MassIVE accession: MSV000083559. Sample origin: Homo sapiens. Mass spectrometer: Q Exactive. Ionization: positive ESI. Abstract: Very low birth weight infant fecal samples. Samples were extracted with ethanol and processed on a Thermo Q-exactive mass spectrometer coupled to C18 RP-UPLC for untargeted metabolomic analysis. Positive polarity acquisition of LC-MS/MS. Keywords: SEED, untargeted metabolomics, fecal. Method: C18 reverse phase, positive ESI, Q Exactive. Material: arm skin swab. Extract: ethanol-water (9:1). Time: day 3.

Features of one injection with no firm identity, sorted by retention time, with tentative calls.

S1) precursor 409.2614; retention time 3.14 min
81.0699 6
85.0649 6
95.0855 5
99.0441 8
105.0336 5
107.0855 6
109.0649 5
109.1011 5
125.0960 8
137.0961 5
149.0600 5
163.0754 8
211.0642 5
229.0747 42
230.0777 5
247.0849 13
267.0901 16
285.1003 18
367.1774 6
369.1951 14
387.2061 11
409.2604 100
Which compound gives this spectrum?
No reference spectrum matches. Formula: undetermined. By mass alone: 109.1011 C8H13+, 107.0855 C8H11+, 95.0855 C7H11+, 81.0699 C6H9+.

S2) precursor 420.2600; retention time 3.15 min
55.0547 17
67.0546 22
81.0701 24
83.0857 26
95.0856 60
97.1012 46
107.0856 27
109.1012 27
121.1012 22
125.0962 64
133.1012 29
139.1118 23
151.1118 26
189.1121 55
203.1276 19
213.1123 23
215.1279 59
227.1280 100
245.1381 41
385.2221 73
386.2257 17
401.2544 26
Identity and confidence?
Ion formula probably C20H38NO8+.
Peak formulas, by exact mass: 55.0547 C4H7+ | 67.0546 C5H7+ | 81.0701 C6H9+ | 83.0857 C6H11+ | 95.0856 C7H11+ | 97.1012 C7H13+ | 107.0856 C8H11+ | 109.1012 C8H13+ | 121.1012 C9H13+ | 125.0962 C8H13O+ | 133.1012 C10H13+ | 139.1118 C9H15O+ | 151.1118 C10H15O+ | 189.1121 C9H17O4+ | 203.1276 C10H19O4+ | 213.1123 C11H17O4+ | 215.1279 C11H19O4+ | 227.1280 C12H19O4+ | 245.1381 C12H21O5+ | 385.2221 C20H33O7+ loss of H2O + NH3

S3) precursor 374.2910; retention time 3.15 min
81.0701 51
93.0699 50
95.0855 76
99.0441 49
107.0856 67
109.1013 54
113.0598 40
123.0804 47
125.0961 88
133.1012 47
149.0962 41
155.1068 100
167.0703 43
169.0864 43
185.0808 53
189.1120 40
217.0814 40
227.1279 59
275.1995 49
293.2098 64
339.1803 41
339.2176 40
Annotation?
Ion formula probably C20H40NO5+. Confidence 0.56.
Peak formulas, by exact mass: 81.0701 C6H9+ | 93.0699 C7H9+ | 95.0855 C7H11+ | 99.0441 C5H7O2+ | 107.0856 C8H11+ | 109.1013 C8H13+ | 113.0598 C6H9O2+ | 123.0804 C8H11O+ | 125.0961 C8H13O+ | 133.1012 C10H13+ | 149.0962 C10H13O+ | 155.1068 C9H15O2+ | 167.0703 C9H11O3+ | 169.0864 C9H13O3+ | 185.0808 C9H13O4+ | 189.1120 C9H17O4+ | 275.1995 C18H27O2+ loss of C2H13NO3 | 293.2098 C18H29O3+ loss of C2H11NO2

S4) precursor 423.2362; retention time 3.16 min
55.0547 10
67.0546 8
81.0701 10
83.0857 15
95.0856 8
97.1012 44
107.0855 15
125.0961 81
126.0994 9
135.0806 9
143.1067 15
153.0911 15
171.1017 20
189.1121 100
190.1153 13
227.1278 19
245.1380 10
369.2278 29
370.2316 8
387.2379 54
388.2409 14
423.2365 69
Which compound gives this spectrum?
Ion C21H36NaO7+, likely [M+Na]+ of C21H36O7; structure open. A better scan would help confirm this. Confidence 0.72.
Peak formulas, by exact mass: 55.0547 C4H7+ | 67.0546 C5H7+ | 81.0701 C6H9+ | 83.0857 C6H11+ | 95.0856 C7H11+ | 97.1012 C7H13+ | 107.0855 C8H11+ | 125.0961 C8H13O+ | 135.0806 C9H11O+ | 143.1067 C8H15O2+ | 153.0911 C9H13O2+ | 171.1017 C9H15O3+ | 189.1121 C9H17O4+ | 227.1278 C12H19O4+ | 245.1380 C12H21O5+ | 369.2278 C20H33O6+ loss of CH3NaO | 423.2365 C21H36NaO7+ (precursor)

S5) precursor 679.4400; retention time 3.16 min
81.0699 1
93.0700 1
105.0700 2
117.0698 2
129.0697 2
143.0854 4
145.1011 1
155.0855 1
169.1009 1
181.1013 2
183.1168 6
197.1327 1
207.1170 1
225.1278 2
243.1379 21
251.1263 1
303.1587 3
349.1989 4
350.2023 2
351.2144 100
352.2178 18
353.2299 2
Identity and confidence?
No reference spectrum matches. Formula candidates: C38H63O10+, score 0.20; C36H64NaO10+, score 0.11.

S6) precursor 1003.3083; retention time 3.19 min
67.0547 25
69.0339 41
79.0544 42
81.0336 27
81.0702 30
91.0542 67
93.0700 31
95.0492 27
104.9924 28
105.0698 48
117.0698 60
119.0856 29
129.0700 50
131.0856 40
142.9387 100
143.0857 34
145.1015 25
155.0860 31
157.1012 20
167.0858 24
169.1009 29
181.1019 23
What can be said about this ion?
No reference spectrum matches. Formula: undetermined. By mass alone: 169.1009 C13H13+, 157.1012 C12H13+, 155.0860 C12H11+, 145.1015 C11H13+, 143.0857 C11H11+, 131.0856 C10H11+, 129.0700 C10H9+, 119.0856 C9H11+, 117.0698 C9H9+, 105.0698 C8H9+, 93.0700 C7H9+, 91.0542 C7H7+, 81.0702 C6H9+, 79.0544 C6H7+, 69.0339 C4H5O+, 67.0547 C5H7+. Possible markers: 91.0542 (benzyl or tropylium).

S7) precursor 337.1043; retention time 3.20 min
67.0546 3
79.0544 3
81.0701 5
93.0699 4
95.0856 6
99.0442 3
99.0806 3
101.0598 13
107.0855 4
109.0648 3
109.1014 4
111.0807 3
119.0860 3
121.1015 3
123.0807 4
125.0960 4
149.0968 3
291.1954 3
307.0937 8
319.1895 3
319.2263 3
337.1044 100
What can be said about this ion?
Ion formula probably C15H22KO6+. A better scan would help confirm this. Confidence 0.84.
Peak formulas, by exact mass: 67.0546 C5H7+ | 79.0544 C6H7+ | 81.0701 C6H9+ | 93.0699 C7H9+ | 95.0856 C7H11+ | 99.0442 C5H7O2+ | 99.0806 C6H11O+ | 101.0598 C5H9O2+ | 107.0855 C8H11+ | 109.0648 C7H9O+ | 109.1014 C8H13+ | 111.0807 C7H11O+ | 119.0860 C9H11+ | 121.1015 C9H13+ | 123.0807 C8H11O+ | 125.0960 C8H13O+ | 149.0968 C10H13O+ | 307.0937 C14H20KO5+ loss of CH2O | 337.1044 C15H22KO6+ (precursor)

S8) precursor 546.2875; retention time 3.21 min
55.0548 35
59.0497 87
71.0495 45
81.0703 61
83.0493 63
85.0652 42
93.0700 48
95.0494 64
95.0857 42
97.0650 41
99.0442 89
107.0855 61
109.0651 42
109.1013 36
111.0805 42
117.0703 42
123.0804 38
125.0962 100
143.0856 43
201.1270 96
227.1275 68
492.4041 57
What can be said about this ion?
Ion formula probably C26H44NO11+. This spectrum alone may not be enough to confirm it. Confidence 0.60.
Peak formulas, by exact mass: 55.0548 C4H7+ | 59.0497 C3H7O+ | 71.0495 C4H7O+ | 81.0703 C6H9+ | 83.0493 C5H7O+ | 85.0652 C5H9O+ | 93.0700 C7H9+ | 95.0494 C6H7O+ | 95.0857 C7H11+ | 97.0650 C6H9O+ | 99.0442 C5H7O2+ | 107.0855 C8H11+ | 109.0651 C7H9O+ | 109.1013 C8H13+ | 111.0805 C7H11O+ | 117.0703 C9H9+ | 123.0804 C8H11O+ | 125.0962 C8H13O+ | 143.0856 C11H11+ | 201.1270 C14H17O+ | 227.1275 C12H19O4+

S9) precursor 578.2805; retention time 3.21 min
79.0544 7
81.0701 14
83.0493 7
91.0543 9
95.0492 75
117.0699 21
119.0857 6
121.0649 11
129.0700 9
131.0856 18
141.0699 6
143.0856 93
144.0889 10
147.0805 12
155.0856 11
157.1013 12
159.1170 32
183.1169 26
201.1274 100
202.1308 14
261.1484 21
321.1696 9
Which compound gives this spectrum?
Ion C26H44NO13+, likely [M+NH4]+ of C26H40O13; structure open. Confidence 0.88.
Peak formulas, by exact mass: 79.0544 C6H7+ | 81.0701 C6H9+ | 83.0493 C5H7O+ | 91.0543 C7H7+ | 95.0492 C6H7O+ | 117.0699 C9H9+ | 119.0857 C9H11+ | 121.0649 C8H9O+ | 129.0700 C10H9+ | 131.0856 C10H11+ | 141.0699 C11H9+ | 143.0856 C11H11+ | 147.0805 C10H11O+ | 155.0856 C12H11+ | 157.1013 C12H13+ | 159.1170 C12H15+ | 183.1169 C14H15+ | 201.1274 C14H17O+ | 261.1484 C16H21O3+ | 321.1696 C18H25O5+

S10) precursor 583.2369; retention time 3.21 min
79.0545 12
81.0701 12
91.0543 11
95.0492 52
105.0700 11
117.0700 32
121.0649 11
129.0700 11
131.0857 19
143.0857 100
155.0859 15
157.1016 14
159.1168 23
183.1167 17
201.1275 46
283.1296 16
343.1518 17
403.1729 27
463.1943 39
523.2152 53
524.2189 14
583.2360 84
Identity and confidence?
Ion formula probably C26H40NaO13+. Confidence 0.74.
Peak formulas, by exact mass: 79.0545 C6H7+ | 81.0701 C6H9+ | 91.0543 C7H7+ | 95.0492 C6H7O+ | 105.0700 C8H9+ | 117.0700 C9H9+ | 121.0649 C8H9O+ | 129.0700 C10H9+ | 131.0857 C10H11+ | 143.0857 C11H11+ | 155.0859 C12H11+ | 157.1016 C12H13+ | 159.1168 C12H15+ | 183.1167 C14H15+ | 201.1275 C14H17O+ | 283.1296 C16H20NaO3+ | 343.1518 C18H24NaO5+ | 403.1729 C20H28NaO7+ | 523.2152 C24H36NaO11+ loss of C2H4O2 | 583.2360 C26H40NaO13+ (precursor)

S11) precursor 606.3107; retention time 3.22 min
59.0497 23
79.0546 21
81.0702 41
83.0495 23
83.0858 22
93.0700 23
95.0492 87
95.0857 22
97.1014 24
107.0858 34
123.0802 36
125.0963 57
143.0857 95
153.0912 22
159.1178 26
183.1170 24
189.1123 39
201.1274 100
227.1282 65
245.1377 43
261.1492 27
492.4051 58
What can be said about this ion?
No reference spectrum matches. Formula candidates: C28H48NO13+, score 0.32. By mass alone: 159.1178 C12H15+, 143.0857 C11H11+, 107.0858 C8H11+, 97.1014 C7H13+, 95.0857 C7H11+, 93.0700 C7H9+, 83.0858 C6H11+, 83.0495 C5H7O+, 81.0702 C6H9+, 79.0546 C6H7+, 59.0497 C3H7O+.

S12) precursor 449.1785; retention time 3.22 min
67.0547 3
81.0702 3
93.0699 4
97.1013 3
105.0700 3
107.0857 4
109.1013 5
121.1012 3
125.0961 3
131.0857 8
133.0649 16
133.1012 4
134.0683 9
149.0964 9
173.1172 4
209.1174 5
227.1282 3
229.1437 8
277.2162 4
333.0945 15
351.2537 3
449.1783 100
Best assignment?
Ion formula probably C21H30NaO9+. Another ion of the same compound would help confirm this. Confidence 0.71.
Peak formulas, by exact mass: 67.0547 C5H7+ | 81.0702 C6H9+ | 93.0699 C7H9+ | 97.1013 C7H13+ | 105.0700 C8H9+ | 107.0857 C8H11+ | 109.1013 C8H13+ | 121.1012 C9H13+ | 125.0961 C8H13O+ | 131.0857 C10H11+ | 133.0649 C9H9O+ | 133.1012 C10H13+ | 149.0964 C10H13O+ | 173.1172 C9H17O3+ | 209.1174 C12H17O3+ | 227.1282 C12H19O4+ | 229.1437 C12H21O4+ | 277.2162 C18H29O2+ | 333.0945 C15H18NaO7+ | 449.1783 C21H30NaO9+ (precursor)

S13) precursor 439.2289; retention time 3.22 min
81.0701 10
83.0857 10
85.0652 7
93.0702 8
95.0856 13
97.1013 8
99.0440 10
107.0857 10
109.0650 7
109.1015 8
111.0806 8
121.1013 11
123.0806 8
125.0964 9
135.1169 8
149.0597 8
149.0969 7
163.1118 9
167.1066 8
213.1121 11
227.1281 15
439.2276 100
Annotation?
Ion C21H36NaO8+, likely [M+Na]+ of C21H36O8; structure open. A better scan would help confirm this. Confidence 0.90.
Peak formulas, by exact mass: 81.0701 C6H9+ | 83.0857 C6H11+ | 85.0652 C5H9O+ | 93.0702 C7H9+ | 95.0856 C7H11+ | 97.1013 C7H13+ | 99.0440 C5H7O2+ | 107.0857 C8H11+ | 109.0650 C7H9O+ | 109.1015 C8H13+ | 111.0806 C7H11O+ | 121.1013 C9H13+ | 123.0806 C8H11O+ | 125.0964 C8H13O+ | 135.1169 C10H15+ | 149.0597 C9H9O2+ | 149.0969 C10H13O+ | 163.1118 C11H15O+ | 167.1066 C10H15O2+ | 213.1121 C11H17O4+ | 227.1281 C12H19O4+ | 439.2276 C21H36NaO8+ (precursor)

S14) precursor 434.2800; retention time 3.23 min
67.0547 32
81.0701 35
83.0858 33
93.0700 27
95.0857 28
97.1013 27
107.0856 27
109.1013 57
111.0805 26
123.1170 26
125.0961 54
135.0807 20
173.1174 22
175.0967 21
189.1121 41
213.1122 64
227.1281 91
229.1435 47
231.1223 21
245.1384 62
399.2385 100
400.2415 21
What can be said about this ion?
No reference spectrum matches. Formula: undetermined. By mass alone: 123.1170 C9H15+, 109.1013 C8H13+, 107.0856 C8H11+, 97.1013 C7H13+, 95.0857 C7H11+, 93.0700 C7H9+, 83.0858 C6H11+, 81.0701 C6H9+, 67.0547 C5H7+.

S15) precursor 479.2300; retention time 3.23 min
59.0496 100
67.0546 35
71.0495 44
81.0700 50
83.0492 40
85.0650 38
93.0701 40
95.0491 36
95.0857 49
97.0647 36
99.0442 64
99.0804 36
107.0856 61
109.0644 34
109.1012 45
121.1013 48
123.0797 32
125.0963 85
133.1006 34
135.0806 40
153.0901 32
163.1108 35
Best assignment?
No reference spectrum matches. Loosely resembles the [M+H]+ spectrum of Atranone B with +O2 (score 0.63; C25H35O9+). Formula candidates: C25H35O9+, score 0.16. By mass alone: 133.1006 C10H13+, 121.1013 C9H13+, 109.1012 C8H13+, 107.0856 C8H11+, 95.0857 C7H11+, 93.0701 C7H9+, 81.0700 C6H9+, 71.0495 C4H7O+, 67.0546 C5H7+, 59.0496 C3H7O+.

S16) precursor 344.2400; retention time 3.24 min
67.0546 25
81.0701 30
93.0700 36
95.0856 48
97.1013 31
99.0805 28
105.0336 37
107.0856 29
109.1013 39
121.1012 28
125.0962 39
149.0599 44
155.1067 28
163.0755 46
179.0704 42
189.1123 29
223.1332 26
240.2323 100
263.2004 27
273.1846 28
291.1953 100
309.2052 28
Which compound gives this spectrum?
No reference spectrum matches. Formula: undetermined. By mass alone: 121.1012 C9H13+, 109.1013 C8H13+, 107.0856 C8H11+, 97.1013 C7H13+, 95.0856 C7H11+, 93.0700 C7H9+, 81.0701 C6H9+, 67.0546 C5H7+.

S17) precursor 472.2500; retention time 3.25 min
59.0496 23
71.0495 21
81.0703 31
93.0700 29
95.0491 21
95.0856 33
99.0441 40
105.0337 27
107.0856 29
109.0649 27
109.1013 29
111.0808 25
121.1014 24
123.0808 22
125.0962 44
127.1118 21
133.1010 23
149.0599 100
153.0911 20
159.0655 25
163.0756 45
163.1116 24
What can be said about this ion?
Ion formula probably C21H39NNaO9+. Another ion of the same compound would help confirm this. Confidence 0.70.
Peak formulas, by exact mass: 59.0496 C3H7O+ | 71.0495 C4H7O+ | 81.0703 C6H9+ | 93.0700 C7H9+ | 95.0491 C6H7O+ | 95.0856 C7H11+ | 99.0441 C5H7O2+ | 105.0337 C7H5O+ | 107.0856 C8H11+ | 109.0649 C7H9O+ | 109.1013 C8H13+ | 111.0808 C7H11O+ | 121.1014 C9H13+ | 123.0808 C8H11O+ | 125.0962 C8H13O+ | 127.1118 C8H15O+ | 133.1010 C10H13+ | 149.0599 C9H9O2+ | 153.0911 C9H13O2+ | 159.0655 C7H11O4+ | 163.0756 C10H11O2+ | 163.1116 C11H15O+

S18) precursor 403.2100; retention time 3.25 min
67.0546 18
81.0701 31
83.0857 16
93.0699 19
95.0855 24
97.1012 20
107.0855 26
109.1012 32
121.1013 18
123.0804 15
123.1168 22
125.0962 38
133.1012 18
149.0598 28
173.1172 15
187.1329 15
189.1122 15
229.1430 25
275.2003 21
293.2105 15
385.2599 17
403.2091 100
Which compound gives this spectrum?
A weak lead: MG 18:5;O2, C21H32O6, [M+Na]+. Another ion of the same compound would help confirm this. Confidence 0.61.
Peak formulas, by exact mass: 67.0546 C5H7+ | 81.0701 C6H9+ | 83.0857 C6H11+ | 93.0699 C7H9+ | 95.0855 C7H11+ | 97.1012 C7H13+ | 107.0855 C8H11+ | 109.1012 C8H13+ | 121.1013 C9H13+ | 123.0804 C8H11O+ | 123.1168 C9H15+ | 125.0962 C8H13O+ | 133.1012 C10H13+ | 149.0598 C9H9O2+ | 173.1172 C9H17O3+ | 187.1329 C10H19O3+ | 189.1122 C9H17O4+ | 229.1430 C12H21O4+ | 275.2003 C18H27O2+ | 403.2091 C21H32NaO6+ (precursor)

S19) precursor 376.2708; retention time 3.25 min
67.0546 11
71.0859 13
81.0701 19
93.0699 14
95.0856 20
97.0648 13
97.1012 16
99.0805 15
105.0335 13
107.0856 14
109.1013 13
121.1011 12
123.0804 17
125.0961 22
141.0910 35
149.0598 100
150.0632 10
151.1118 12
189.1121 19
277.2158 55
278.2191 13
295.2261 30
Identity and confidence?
Ion C19H38NO6+, likely [M+NH4]+ of C19H34O6; structure open. Confidence 0.73.
Peak formulas, by exact mass: 67.0546 C5H7+ | 71.0859 C5H11+ | 81.0701 C6H9+ | 93.0699 C7H9+ | 95.0856 C7H11+ | 97.0648 C6H9O+ | 97.1012 C7H13+ | 99.0805 C6H11O+ | 105.0335 C7H5O+ | 107.0856 C8H11+ | 109.1013 C8H13+ | 121.1011 C9H13+ | 123.0804 C8H11O+ | 125.0961 C8H13O+ | 141.0910 C8H13O2+ | 149.0598 C9H9O2+ | 151.1118 C10H15O+ | 189.1121 C9H17O4+ | 277.2158 C18H29O2+ loss of CH9NO4 | 295.2261 C18H31O3+ loss of CH7NO3

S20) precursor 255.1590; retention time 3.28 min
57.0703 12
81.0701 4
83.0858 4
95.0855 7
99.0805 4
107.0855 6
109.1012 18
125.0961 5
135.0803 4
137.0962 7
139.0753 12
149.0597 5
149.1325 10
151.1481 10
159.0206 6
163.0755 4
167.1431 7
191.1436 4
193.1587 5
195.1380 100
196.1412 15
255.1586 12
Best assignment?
Ion C14H23O4+, likely [M+H]+ of C14H22O4; structure open. Confidence 0.88.
Peak formulas, by exact mass: 57.0703 C4H9+ | 95.0855 C7H11+ | 99.0805 C6H11O+ | 107.0855 C8H11+ | 109.1012 C8H13+ | 125.0961 C8H13O+ | 137.0962 C9H13O+ | 139.0753 C8H11O2+ | 149.1325 C11H17+ | 151.1481 C11H19+ | 167.1431 C11H19O+ loss of C3H4O3 | 191.1436 C13H19O+ loss of CH2O2 + H2O | 193.1587 C13H21O+ loss of CH2O3 | 195.1380 C12H19O2+ loss of C2H4O2 | 255.1586 C14H23O4+ (precursor)

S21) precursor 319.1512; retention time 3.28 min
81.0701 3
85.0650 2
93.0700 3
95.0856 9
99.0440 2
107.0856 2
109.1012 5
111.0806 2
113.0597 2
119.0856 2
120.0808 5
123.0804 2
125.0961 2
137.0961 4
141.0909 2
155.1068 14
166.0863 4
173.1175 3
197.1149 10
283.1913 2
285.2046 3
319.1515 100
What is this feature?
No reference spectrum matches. Formula: undetermined. By mass alone: 120.0808 C8H10N+, 119.0856 C9H11+, 109.1012 C8H13+, 107.0856 C8H11+, 95.0856 C7H11+, 93.0700 C7H9+, 81.0701 C6H9+. Possible markers: 120.0808 (phenylalanine immonium).

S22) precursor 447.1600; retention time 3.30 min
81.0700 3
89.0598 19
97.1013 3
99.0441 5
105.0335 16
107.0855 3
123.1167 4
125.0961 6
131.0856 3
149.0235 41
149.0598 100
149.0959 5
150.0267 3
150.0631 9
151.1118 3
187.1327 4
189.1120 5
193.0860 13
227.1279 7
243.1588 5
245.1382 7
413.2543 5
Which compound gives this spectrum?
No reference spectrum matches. Formula candidates: C18H27N2O11+, score 0.25. By mass alone: 89.0598 C4H9O2+. Possible markers: 89.0598 (polyethylene glycol unit).
